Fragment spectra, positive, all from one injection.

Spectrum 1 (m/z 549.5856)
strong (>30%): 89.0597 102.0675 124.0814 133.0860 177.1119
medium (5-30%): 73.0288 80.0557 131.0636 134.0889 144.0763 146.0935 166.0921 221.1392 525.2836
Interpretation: Low-mass fragments fit 89.0597 C4H9O2+, 73.0288 C3H5O2+. Possible markers: 89.0597 (polyethylene glycol unit). RT 4.5 min.

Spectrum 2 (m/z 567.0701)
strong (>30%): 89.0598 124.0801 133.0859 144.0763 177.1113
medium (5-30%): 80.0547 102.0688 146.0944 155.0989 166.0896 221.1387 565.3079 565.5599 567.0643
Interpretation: Low-mass fragments fit 89.0598 C4H9O2+. Possible markers: 89.0598 (polyethylene glycol unit). RT 4.5 min.

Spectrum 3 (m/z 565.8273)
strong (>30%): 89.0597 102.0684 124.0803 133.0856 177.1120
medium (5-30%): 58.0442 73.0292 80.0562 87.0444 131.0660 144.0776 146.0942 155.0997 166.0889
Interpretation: Low-mass fragments fit 89.0597 C4H9O2+, 87.0444 C4H7O2+, 73.0292 C3H5O2+. Possible markers: 89.0597 (polyethylene glycol unit). RT 4.5 min.

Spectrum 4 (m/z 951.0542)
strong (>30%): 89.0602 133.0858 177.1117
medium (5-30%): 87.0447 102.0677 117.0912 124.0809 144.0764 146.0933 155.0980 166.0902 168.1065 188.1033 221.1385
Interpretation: Low-mass fragments fit 117.0912 C6H13O2+, 89.0602 C4H9O2+, 87.0447 C4H7O2+. Possible markers: 89.0602 (polyethylene glycol unit). RT 4.9 min.

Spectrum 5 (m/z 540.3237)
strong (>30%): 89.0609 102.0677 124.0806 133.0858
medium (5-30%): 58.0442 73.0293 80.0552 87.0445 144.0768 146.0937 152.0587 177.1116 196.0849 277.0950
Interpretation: Low-mass fragments fit 87.0445 C4H7O2+. RT 4.9 min.

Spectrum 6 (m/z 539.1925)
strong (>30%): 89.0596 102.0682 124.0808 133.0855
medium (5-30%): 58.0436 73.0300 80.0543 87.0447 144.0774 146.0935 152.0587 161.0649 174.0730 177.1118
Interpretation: Low-mass fragments fit 89.0596 C4H9O2+, 87.0447 C4H7O2+. Possible markers: 89.0596 (polyethylene glycol unit). RT 4.9 min.

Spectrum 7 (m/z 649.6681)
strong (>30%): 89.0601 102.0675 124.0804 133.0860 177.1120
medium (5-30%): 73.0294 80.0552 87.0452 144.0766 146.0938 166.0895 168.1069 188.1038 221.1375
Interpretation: Low-mass fragments fit 89.0601 C4H9O2+. Possible markers: 89.0601 (polyethylene glycol unit). RT 5.0 min.

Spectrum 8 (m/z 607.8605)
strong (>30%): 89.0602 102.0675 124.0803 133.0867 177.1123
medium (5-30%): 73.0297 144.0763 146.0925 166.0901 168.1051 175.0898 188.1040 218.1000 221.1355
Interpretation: Low-mass fragments fit 89.0602 C4H9O2+. Possible markers: 89.0602 (polyethylene glycol unit). RT 5.0 min.

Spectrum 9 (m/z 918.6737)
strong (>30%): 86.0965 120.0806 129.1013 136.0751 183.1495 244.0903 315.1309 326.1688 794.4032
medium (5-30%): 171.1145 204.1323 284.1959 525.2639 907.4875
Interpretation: Low-mass fragments fit 120.0806 C8H10N+, 86.0965 C5H12N+. Possible markers: 120.0806 (phenylalanine immonium), 86.0965 (leucine or isoleucine immonium). RT 5.2 min.

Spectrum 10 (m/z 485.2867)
strong (>30%): 313.2741 [C19H37O3+]
medium (5-30%): 83.0828 98.9824 155.0100 [C3H8O5P+] 314.2758
Interpretation: Likely the lipid LPG 16:0 (C22H45O9P, [M+H]+). RT 6.2 min.

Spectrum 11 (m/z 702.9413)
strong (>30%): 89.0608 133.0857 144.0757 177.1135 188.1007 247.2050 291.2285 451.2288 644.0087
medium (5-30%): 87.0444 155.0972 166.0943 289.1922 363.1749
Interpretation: Low-mass fragments fit 87.0444 C4H7O2+. RT 6.5 min.

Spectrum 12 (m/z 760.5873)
strong (>30%): 184.0728 [C5H15NO4P+]
medium (5-30%): 185.0771 339.2885 [C21H39O3+] 577.5138
Interpretation: Ion C42H83NO8P+, likely [M+H]+ of C42H82NO8P; structure open. This scan alone may not settle the call. RT 8.4 min.

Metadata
Organism: Homo sapiens
Instrument: impact
Sample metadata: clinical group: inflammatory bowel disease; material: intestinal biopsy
